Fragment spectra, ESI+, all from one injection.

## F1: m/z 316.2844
main peaks, over 20%: [95.086 [C7H11+] / 109.101 [C8H13+] / 81.070 [C6H9+] / 83.086 [C6H11+] / 97.102 [C7H13+] / 123.117 [C9H15+ loss of C9H23NO3] / 245.226 [C18H29+ loss of H9NO3] / 253.216 [C16H29O2+ loss of C2H9NO] / 263.237 [C18H31O+ loss of 2 H2O + NH3] / 281.211 / 263.201 / 119.086 [C9H11+ loss of C9H27NO3] / 107.086 [C8H11+] / 133.101 [C10H13+ loss of C8H25NO3] / 121.102 [C9H13+ loss of C9H25NO3] / 135.117 [C10H15+ loss of C8H23NO3] / 93.070 [C7H9+] / 111.117 [C8H15+]]
Call: C18H38NO3+; most likely C18H34O3 as [M+NH4]+. No structure assigned. It comes off at 9.5 min.
Possible structures for C18H34O3 [M+NH4]+ (probability): FA 18:1+1O, CCCCCCCCC1OC1CCCCCCCC(=O)O: 30% | 10-Oxooctadecanoic acid, CCCCCCCCC(=O)CCCCCCCCC(=O)O: 9% | other: 61%

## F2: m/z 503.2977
main peaks, over 20%: [131.107 [C7H15O2+] / 89.060 [C4H9O2+] / 243.099 [C8H20O6P+] / 145.122 [C8H17O2+]]
other peaks, up to 20%: [98.985 [H4O4P+] / 187.037 [C4H12O6P+] / 373.200 / 101.096 [C6H13O+] / 81.070 [C6H9+] / 83.086 [C6H11+] / 125.000 [C2H6O4P+]]
Call: C22H48O10P+; most likely C22H47O10P as [M+H]+. No structure assigned. It comes off at 9.5 min.
Possible structures for C22H47O10P [M+H]+ (probability): CCCCOCCOCCOP(=O)(OCCOCCOCCC)OCCOCCOCCC (in silico): 22% | other: 78%

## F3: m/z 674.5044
main peaks, over 20%: [117.091 [C6H13O2+] / 175.133 [C9H19O3+]]
other peaks, up to 20%: [115.076 [C6H11O2+] / 233.174 [C12H25O4+] / 99.081 [C6H11O+] / 101.096 [C6H13O+]]
Call: Likely PPG (11), CC(O)COC(C)COC(C)COC(C)COC(C)COC(C)COC(C)COC(C)COC(C)COC(C)COC(C)CO (C33H68O12, [M+NH4]+). It comes off at 9.6 min.
Possible structures for C33H68O12 [M+NH4]+ (probability): PPG (11), CC(O)COC(C)COC(C)COC(C)COC(C)COC(C)COC(C)COC(C)COC(C)COC(C)COC(C)CO: 71% | other: 29%

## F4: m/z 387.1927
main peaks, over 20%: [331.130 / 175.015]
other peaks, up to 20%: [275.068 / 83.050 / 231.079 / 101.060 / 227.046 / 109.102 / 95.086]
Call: Ion formula probably C21H27N2O5+. It comes off at 9.6 min.

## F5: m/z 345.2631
main peaks, over 20%: [277.216 [C18H29O2+ loss of CH8O3] / 121.101 [C9H13+] / 139.112 [C9H15O+] / 309.243 [C19H33O3+ loss of 2 H2O] / 95.086 [C7H11+] / 81.070 [C6H9+] / 217.143 [C11H21O4+ loss of C8H16O] / 295.227 [C18H31O3+ loss of CH6O2] / 113.096 [C7H13O+] / 93.070 [C7H9+] / 85.102 [C6H13+] / 165.127 [C11H17O+ loss of C8H20O4] / 107.086 [C8H11+] / 149.096 [C10H13O+ loss of C9H24O4] / 183.138 [C11H19O2+ loss of C8H18O3] / 147.117 [C11H15+ loss of C8H22O5]]
other peaks, up to 20%: [155.106 [C9H15O2+ loss of C10H22O3] / 99.081 [C6H11O+]]
Call: A weak lead: FA 18:1;O3 methyl ester, C19H36O5, [M+H]+. It comes off at 9.6 min.

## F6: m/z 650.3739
main peaks, over 20%: [415.232 / 215.127 [C11H19O4+] / 201.112 [C10H17O4+] / 111.044 [C6H7O2+] / 129.055 [C6H9O3+] / 101.060 [C5H9O2+] / 488.291 / 147.066 [C6H11O4+] / 615.341]
other peaks, up to 20%: [89.060 [C4H9O2+] / 133.101 [C10H13+] / 183.103 / 556.851 / 145.050 [C6H9O4+] / 87.045 [C4H7O2+] / 93.010 / 105.071 [C8H9+] / 111.081 [C7H11O+]]
Call: C31H56NO13+; most likely C31H52O13 as [M+NH4]+. No structure assigned. It comes off at 9.6 min.

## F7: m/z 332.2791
main peaks, over 20%: [135.117 [C10H15+ loss of C8H23NO4] / 95.086 [C7H11+] / 191.179 / 107.086 [C8H11+] / 109.101 [C8H13+] / 121.101 [C9H13+] / 153.127 [C10H17O+ loss of C8H21NO3]]
other peaks, up to 20%: [83.086 [C6H11+] / 149.132 [C11H17+ loss of C7H21NO4] / 93.070 [C7H9+] / 97.065 [C6H9O+] / 223.133 / 191.107 / 209.190 / 255.159 / 119.086 [C9H11+] / 125.096 [C8H13O+] / 149.096 [C10H13O+ loss of C8H25NO3]]
Call: C18H38NO4+; most likely C18H34O4 as [M+NH4]+. No structure assigned. It comes off at 9.6 min.
Possible structures for C18H34O4 [M+NH4]+ (probability): CC(C)CC(C)(C#CC(C)(CC(C)C)OCCO)OCCO: 29% | other: 71%

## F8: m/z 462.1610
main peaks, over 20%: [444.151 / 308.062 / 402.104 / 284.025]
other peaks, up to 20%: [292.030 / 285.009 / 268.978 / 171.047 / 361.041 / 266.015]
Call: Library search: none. Tentative formulas, best first: C19H28NO12+ (score 0.80, explains 82%); C22H29N3O4PS+ (score 0.10, explains 89%). If C19H28NO12+: fragment formulas: 444.151 C19H26NO11+, 402.104 C16H20NO11+, 361.041 C13H13O12+, 308.062 C10H14NO10+, 292.030 C9H10NO10+, 285.009 C7H9O12+, 284.025 C7H10NO11+, 268.978 C6H5O12+, 266.015 C7H8NO10+. Precursor loses H2O to 444.151. It comes off at 9.6 min.

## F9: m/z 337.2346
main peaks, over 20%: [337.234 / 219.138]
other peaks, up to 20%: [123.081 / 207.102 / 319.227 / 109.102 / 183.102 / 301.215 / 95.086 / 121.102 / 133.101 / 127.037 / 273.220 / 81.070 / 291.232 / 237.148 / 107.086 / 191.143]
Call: Ion formula C18H34NaO4+; adduct and structure open. This ion alone may not settle the call. It comes off at 9.6 min.

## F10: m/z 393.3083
main peaks, over 20%: [393.308 [C21H42N2NaO3+ (precursor)] / 335.303 [C19H40N2NaO+ loss of C2H2O2] / 290.246 [C17H33NNaO+ loss of C4H9NO2] / 126.053 [C4H9NNaO2+] / 268.263 [C17H34NO+ loss of C4H8NNaO2] / 85.065 [C5H9O+]]
other peaks, up to 20%: [375.256 / 150.027 / 149.023 / 95.086 [C7H11+] / 109.102 [C8H13+] / 121.101 [C9H13+] / 123.080 [C8H11O+] / 109.065 [C7H9O+] / 107.086 [C8H11+] / 81.070 [C6H9+] / 147.117 [C11H15+] / 133.101 [C10H13+]]
Call: [M+Na]+ of C21H42N2O3; a weak lead is Myristamidopropyl betaine, CCCCCCCCCCCCCC(=O)NCCC[N+](C)(C)CC(=O)[O-] or something close to it. It comes off at 9.6 min.
Possible structures for C21H42N2O3 [M+Na]+ (probability): Myristamidopropyl betaine, CCCCCCCCCCCCCC(=O)NCCC[N+](C)(C)CC(=O)[O-]: 61% | other: 39%

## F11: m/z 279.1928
main peaks, over 20%: [279.194 [C15H28NaO3+ (precursor)] / 109.101 [C8H13+ loss of C7H15NaO3] / 95.086 [C7H11+ loss of C8H17NaO3] / 81.070 [C6H9+ loss of C9H19NaO3]]
other peaks, up to 20%: [123.117 [C9H15+ loss of C6H13NaO3] / 107.086 [C8H11+ loss of C7H17NaO3] / 121.101 [C9H13+ loss of C6H15NaO3] / 135.117 [C10H15+ loss of C5H13NaO3] / 93.070 [C7H9+ loss of C8H19NaO3] / 261.186 / 149.023 / 137.133 [C10H17+ loss of C5H11NaO3] / 83.086 [C6H11+ loss of C9H17NaO3] / 219.056 / 149.133 [C11H17+ loss of C4H11NaO3] / 133.101 [C10H13+ loss of C5H15NaO3] / 105.070 [C8H9+ loss of C7H19NaO3] / 119.085 [C9H11+ loss of C6H17NaO3]]
Call: Ion formula probably C15H28NaO3+. It comes off at 9.7 min.

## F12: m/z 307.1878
main peaks, over 20%: [307.188 [C16H28NaO4+ (precursor)]]
other peaks, up to 20%: [195.138 [C12H19O2+ loss of C4H9NaO2] / 207.988 / 135.117 [C10H15+ loss of C6H13NaO4] / 139.112 [C9H15O+ loss of C7H13NaO3] / 95.086 [C7H11+] / 121.102 [C9H13+ loss of C7H15NaO4] / 177.127 [C12H17O+ loss of C4H11NaO3] / 289.217 / 107.086 [C8H11+] / 113.097 [C7H13O+ loss of C9H15NaO3] / 109.102 [C8H13+ loss of C8H15NaO4] / 133.101 [C10H13+ loss of C6H15NaO4] / 81.070 [C6H9+] / 111.081 [C7H11O+ loss of C9H17NaO3] / 109.065 [C7H9O+ loss of C9H19NaO3] / 289.180 / 119.086 [C9H11+ loss of C7H17NaO4]]
Call: C16H28NaO4+; most likely C16H28O4 as [M+Na]+. No structure assigned. It comes off at 9.7 min.

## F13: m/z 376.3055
main peaks, over 20%: [135.117 [C10H15+] / 191.179 [C14H23+ loss of C6H19NO5] / 107.086 [C8H11+] / 121.101 [C9H13+]]
other peaks, up to 20%: [83.086 [C6H11+] / 149.132 [C11H17+] / 95.086 [C7H11+] / 93.070 [C7H9+] / 109.101 [C8H13+] / 209.190 / 119.086 [C9H11+] / 153.127 [C10H17O+] / 125.096 [C8H13O+] / 253.216]
Call: C20H42NO5+; most likely C20H38O5 as [M+NH4]+. No structure assigned. It comes off at 9.7 min.

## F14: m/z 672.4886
main peaks, over 20%: [115.076 [C6H11O2+] / 117.091 [C6H13O2+] / 97.065 [C6H9O+] / 175.133 [C9H19O3+]]
other peaks, up to 20%: [233.174 [C12H25O4+]]
Call: C33H70NO12+; most likely C33H66O12 as [M+NH4]+. No structure assigned. It comes off at 9.7 min.
Possible structures for C33H66O12 [M+NH4]+ (probability): CC(O)COC(C)COC(C)COC(C)COC(C)COC(C)COC(C)COC(C)COC(C)COC(C)COCC1CO1 (in silico): 13% | other: 87%

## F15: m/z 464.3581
main peaks, over 20%: [195.123 [C8H19O5+] / 135.117 [C10H15+] / 89.060 / 133.086]
other peaks, up to 20%: [107.086 [C8H11+] / 191.179 [C14H23+] / 121.101 [C9H13+] / 95.086 [C7H11+] / 83.086 [C6H11+] / 109.102 [C8H13+] / 93.070 [C7H9+] / 177.113 / 112.112 / 125.096 [C8H13O+] / 119.086 [C9H11+] / 149.132 [C11H17+] / 151.097 [C6H15O4+] / 239.149 [C10H23O6+]]
Call: C24H50NO7+; most likely C24H46O7 as [M+NH4]+. No structure assigned. It comes off at 9.8 min.

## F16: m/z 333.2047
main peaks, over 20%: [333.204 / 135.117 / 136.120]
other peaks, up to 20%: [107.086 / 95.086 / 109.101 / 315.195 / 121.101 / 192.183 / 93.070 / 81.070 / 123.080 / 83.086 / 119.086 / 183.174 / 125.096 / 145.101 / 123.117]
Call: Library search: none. Formula: undetermined. Precursor loses H2O to 315.195. By mass alone: 145.101 C11H13+, 135.117 C10H15+, 125.096 C8H13O+, 123.117 C9H15+, 123.080 C8H11O+, 121.101 C9H13+, 119.086 C9H11+, 109.101 C8H13+, 107.086 C8H11+, 95.086 C7H11+, 93.070 C7H9+. It comes off at 9.8 min.

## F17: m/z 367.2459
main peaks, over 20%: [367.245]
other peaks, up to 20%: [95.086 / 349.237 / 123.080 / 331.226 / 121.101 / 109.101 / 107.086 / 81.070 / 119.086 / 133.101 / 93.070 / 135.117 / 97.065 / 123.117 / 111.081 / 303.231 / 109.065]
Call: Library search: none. Formula: undetermined. Precursor loses H2O to 349.237, 2 H2O to 331.226, CH2O2 + H2O to 303.231. By mass alone: 135.117 C10H15+, 133.101 C10H13+, 123.117 C9H15+, 123.080 C8H11O+, 121.101 C9H13+, 119.086 C9H11+, 111.081 C7H11O+, 109.101 C8H13+, 109.065 C7H9O+, 107.086 C8H11+, 97.065 C6H9O+, 95.086 C7H11+, 93.070 C7H9+, 81.070 C6H9+. It comes off at 9.8 min.

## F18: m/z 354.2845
main peaks, over 20%: [103.076 [C5H11O2+] / 319.225 / 313.122 / 220.141 / 81.070 [C6H9+] / 273.221 / 95.086 [C7H11+] / 109.102 [C8H13+] / 301.216 / 107.086 [C8H11+] / 119.086 [C9H11+] / 144.934]
other peaks, up to 20%: [133.101 [C10H13+] / 261.185 / 93.070 [C7H9+] / 137.133 [C10H17+] / 121.102 [C9H13+] / 219.138]
Call: C17H40NO6+; most likely C17H36O6 as [M+NH4]+. No structure assigned. This scan alone may not settle the call. It comes off at 9.9 min.
Possible structures for C17H36O6 [M+NH4]+ (probability): CCCCOCCOCCOCOCCOCCOCCCC: 39% | CC(C)COCCOCCOCOCCOCCOCC(C)C: 10% | other: 51%

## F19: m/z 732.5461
main peaks, over 20%: [117.091 [C6H13O2+] / 175.133 [C9H19O3+] / 115.076 [C6H11O2+]]
other peaks, up to 20%: [233.175 [C12H25O4+] / 99.081 [C6H11O+] / 101.097 [C6H13O+] / 97.065 [C6H9O+]]
Call: Likely PPG (12), CC(O)COC(C)COC(C)COC(C)COC(C)COC(C)COC(C)COC(C)COC(C)COC(C)COC(C)COC(C)CO (C36H74O13, [M+NH4]+). It comes off at 9.9 min.
Possible structures for C36H74O13 [M+NH4]+ (probability): PPG (12), CC(O)COC(C)COC(C)COC(C)COC(C)COC(C)COC(C)COC(C)COC(C)COC(C)COC(C)COC(C)CO: 89% | other: 11%

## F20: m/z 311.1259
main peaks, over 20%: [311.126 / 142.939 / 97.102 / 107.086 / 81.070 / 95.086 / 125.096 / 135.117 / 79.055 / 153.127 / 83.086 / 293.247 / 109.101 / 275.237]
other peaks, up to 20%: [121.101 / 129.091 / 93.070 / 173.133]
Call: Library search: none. Formula: undetermined. By mass alone: 173.133 C13H17+, 153.127 C10H17O+, 135.117 C10H15+, 129.091 C7H13O2+, 125.096 C8H13O+, 121.101 C9H13+, 109.101 C8H13+, 107.086 C8H11+, 97.102 C7H13+, 95.086 C7H11+, 93.070 C7H9+. It comes off at 9.9 min.

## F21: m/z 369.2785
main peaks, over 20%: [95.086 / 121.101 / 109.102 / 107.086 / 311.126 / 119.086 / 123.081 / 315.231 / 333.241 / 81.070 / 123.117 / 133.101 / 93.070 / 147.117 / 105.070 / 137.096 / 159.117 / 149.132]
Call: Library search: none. Tentative formulas, best first: C25H37O2+ (score 0.72, explains 75%). If C25H37O2+: peaks explained: 159.117 C12H15+, 149.132 C11H17+, 147.117 C11H15+, 137.096 C9H13O+, 133.101 C10H13+, 123.117 C9H15+, 123.081 C8H11O+, 121.101 C9H13+, 119.086 C9H11+, 109.102 C8H13+, 107.086 C8H11+, 105.070 C8H9+, 95.086 C7H11+, 93.070 C7H9+, 81.070 C6H9+. It comes off at 9.9 min.

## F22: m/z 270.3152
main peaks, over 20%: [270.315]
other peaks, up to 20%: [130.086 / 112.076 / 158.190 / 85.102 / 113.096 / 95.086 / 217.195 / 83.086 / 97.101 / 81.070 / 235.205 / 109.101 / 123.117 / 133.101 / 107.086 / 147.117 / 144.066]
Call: Ion formula probably C18H40N+. The call may need more than this one scan. It comes off at 9.9 min.

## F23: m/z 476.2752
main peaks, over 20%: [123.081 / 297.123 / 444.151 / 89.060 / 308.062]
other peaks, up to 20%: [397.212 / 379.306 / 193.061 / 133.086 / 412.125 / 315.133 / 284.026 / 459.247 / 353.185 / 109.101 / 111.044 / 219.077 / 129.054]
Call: Ion formula probably C25H38N3O6+. It comes off at 9.9 min.

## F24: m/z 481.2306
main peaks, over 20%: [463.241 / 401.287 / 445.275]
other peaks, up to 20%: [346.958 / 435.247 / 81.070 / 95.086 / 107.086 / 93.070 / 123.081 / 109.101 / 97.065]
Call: Ion formula C25H34N2NaO6+; adduct and structure open. This ion alone may not settle the call. It comes off at 9.9 min.

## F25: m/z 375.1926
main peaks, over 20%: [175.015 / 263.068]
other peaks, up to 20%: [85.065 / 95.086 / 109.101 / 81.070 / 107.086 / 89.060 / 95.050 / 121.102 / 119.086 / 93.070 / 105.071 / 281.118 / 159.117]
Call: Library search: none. Tentative formulas, best first: C23H28NaO3+ (score 0.09, explains 74%). By mass alone: 121.102 C9H13+, 109.101 C8H13+, 107.086 C8H11+, 95.086 C7H11+. It comes off at 9.9 min.

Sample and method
Source given for the study: environmental samples
Instrument: Q Exactive
Material: seawater dissolved organic matter
Depth (m): 10
Method: C18 reverse phase, Q Exactive
Setting: reef
Extract: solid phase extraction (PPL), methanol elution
Study: DOM samples from Aruba 2019
MassIVE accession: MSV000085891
